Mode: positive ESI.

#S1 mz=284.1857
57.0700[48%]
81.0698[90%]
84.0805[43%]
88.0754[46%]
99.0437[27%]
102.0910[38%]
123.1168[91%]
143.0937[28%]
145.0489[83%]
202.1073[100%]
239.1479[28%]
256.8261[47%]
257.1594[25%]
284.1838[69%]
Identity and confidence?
Ion formula probably C15H26NO4+. tR 3.8 min.
Fragment ions: 57.0700 = C4H9+; 81.0698 = C6H9+; 84.0805 = C5H10N+; 88.0754 = C4H10NO+; 99.0437 = C5H7O2+; 102.0910 = C5H12NO+; 123.1168 = C9H15+; 145.0489 = C6H9O4+; 202.1073 = C9H16NO4+ (C6H10 lost); 284.1838 = C15H26NO4+ precursor

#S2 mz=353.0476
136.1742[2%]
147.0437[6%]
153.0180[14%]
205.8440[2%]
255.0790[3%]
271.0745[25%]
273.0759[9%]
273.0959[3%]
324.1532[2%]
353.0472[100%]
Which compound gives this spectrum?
Tentative formulas, best first: C19H13O5S+, score 0.83. If C19H13O5S+: main product ions: 271.0745 C19H11O2+, 255.0790 C19H11O+, 153.0180 C7H5O4+, 147.0437 C9H7O2+. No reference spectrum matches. tR 4.5 min.

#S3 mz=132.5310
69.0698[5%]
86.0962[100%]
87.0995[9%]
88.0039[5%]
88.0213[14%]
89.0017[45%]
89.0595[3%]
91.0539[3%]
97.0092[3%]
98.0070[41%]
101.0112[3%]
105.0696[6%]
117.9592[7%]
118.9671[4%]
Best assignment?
Formula: undetermined. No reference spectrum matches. tR 5.3 min.

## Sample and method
Source: Mus musculus
Instrument: Q Exactive
Dataset: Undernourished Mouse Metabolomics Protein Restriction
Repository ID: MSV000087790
